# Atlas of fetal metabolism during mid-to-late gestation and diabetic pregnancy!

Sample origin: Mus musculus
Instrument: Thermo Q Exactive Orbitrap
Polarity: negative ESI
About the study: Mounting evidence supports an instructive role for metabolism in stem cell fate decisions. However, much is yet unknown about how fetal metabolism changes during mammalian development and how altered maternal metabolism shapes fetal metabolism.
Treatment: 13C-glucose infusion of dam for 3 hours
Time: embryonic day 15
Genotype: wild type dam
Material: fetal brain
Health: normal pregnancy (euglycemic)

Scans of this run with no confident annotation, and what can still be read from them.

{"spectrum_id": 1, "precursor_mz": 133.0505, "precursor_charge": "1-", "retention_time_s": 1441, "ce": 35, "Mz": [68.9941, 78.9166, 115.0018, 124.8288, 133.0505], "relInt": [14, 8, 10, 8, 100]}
Best ion formula, uncertain: C5H9O4-.

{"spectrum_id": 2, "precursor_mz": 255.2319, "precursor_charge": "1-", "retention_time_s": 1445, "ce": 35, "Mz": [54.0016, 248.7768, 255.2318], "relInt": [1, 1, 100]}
Ion formula C16H31O2-; adduct and structure open. This scan alone may not settle the call.

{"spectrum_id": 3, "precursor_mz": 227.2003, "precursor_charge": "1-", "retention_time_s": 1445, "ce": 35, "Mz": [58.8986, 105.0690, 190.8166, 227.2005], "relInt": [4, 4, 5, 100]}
Best ion formula, uncertain: C14H27O2-.

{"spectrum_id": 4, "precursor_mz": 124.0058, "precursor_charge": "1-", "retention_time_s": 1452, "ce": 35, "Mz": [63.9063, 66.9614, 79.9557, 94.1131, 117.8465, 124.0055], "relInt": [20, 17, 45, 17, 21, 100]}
Likely inorganic or metal-containing ion. Confidence 0.65.

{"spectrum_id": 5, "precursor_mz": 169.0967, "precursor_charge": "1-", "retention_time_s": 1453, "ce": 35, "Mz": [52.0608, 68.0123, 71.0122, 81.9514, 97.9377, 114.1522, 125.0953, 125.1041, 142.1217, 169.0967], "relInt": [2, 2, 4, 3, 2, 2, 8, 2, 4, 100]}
Ion formula C8H13N2O2-; adduct and structure open. This scan alone may not settle the call.

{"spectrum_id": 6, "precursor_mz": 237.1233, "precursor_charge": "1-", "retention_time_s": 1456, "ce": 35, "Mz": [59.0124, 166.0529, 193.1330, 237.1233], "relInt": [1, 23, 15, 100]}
Best ion formula, uncertain: C12H17N2O3-. This scan alone may not settle the call.

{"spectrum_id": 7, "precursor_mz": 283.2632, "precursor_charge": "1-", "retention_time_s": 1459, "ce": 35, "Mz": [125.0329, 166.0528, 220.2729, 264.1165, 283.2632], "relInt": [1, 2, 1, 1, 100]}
Ion formula C18H35O2-; adduct and structure open.

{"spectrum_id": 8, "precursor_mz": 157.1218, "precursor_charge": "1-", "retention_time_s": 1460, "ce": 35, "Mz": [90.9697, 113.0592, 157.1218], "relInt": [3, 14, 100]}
Best ion formula, uncertain: C9H17O2-. This scan alone may not settle the call.
